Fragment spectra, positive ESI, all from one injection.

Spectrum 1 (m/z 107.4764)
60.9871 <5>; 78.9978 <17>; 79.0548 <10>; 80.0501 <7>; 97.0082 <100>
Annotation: No confident match or formula. Observed at 0.7 min.

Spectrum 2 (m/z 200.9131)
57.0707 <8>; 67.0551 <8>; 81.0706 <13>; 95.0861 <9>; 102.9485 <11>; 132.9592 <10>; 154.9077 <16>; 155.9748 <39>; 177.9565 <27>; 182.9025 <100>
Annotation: Likely inorganic or metal-containing ion. Observed at 0.7 min.

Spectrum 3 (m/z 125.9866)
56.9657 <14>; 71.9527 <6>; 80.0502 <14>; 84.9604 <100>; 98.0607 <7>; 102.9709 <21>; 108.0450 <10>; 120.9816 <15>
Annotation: Probably not a sample metabolite as such: calcium adduct ion, CaC3H4NO2+. Observed at 0.8 min.

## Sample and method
Instrument: Q Exactive
Run type: blank
Method: C18 positive, Q Exactive Plus
Study: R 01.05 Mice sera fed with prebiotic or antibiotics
